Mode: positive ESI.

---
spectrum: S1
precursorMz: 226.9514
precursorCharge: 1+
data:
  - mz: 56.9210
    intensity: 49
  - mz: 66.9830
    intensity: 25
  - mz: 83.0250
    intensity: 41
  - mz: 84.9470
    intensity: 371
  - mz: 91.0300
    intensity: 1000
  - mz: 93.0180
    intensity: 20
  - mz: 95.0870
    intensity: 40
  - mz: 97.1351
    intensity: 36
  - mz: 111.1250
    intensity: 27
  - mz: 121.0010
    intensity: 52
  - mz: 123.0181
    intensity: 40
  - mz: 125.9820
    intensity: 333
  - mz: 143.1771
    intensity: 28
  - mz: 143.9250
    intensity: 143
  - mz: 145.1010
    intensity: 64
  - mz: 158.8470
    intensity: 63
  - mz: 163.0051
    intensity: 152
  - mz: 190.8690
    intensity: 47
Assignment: Reads as salt cluster ion (C3HO4F3Na3+). This scan alone may not settle the call. Confidence 0.95. It comes off at 119 s.

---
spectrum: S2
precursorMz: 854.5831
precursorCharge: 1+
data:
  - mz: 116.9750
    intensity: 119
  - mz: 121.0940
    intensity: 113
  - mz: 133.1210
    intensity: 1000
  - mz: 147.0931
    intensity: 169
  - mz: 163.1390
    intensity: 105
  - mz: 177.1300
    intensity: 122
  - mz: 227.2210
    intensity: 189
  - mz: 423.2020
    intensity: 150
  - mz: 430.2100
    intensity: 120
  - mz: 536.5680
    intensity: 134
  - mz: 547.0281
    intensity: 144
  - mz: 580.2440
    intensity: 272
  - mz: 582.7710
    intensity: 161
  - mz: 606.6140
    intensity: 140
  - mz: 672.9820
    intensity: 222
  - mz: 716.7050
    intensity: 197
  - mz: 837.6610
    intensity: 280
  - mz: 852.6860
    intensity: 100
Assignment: Best ion formula, uncertain: C43H84NO15+. This scan alone may not settle the call. It comes off at 119 s.

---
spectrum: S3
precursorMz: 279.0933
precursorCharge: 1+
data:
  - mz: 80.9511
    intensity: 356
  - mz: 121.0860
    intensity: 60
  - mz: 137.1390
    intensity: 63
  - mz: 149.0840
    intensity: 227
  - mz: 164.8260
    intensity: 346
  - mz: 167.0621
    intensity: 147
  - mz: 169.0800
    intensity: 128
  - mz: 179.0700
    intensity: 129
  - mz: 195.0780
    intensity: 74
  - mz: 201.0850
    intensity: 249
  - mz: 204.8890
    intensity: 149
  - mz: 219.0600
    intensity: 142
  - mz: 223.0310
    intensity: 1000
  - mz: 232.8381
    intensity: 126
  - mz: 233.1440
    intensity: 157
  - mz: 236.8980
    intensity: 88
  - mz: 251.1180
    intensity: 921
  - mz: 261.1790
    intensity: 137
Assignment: Precursor loses C4H8 to 223.0310. Fragments with one fitting formula: 121.0860 C5H13O3+. It comes off at 119 s.

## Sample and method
Organism: Komagataella phaffii
Instrument: Orbitrap ID-X
Study design: Lipidomics of the yeast Komagataella phaffii by reverse-phase LC-MS/MS and MSn on an Orbitrap ID-X. The data set serves lipid annotation using MS3 fragmentation; no experimental groups are compared.
Method: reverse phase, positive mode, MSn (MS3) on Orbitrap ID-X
Material: yeast cells
Data set: Komagataella phaffii lipids RP IDX
Tags: yeast, RP, lipids
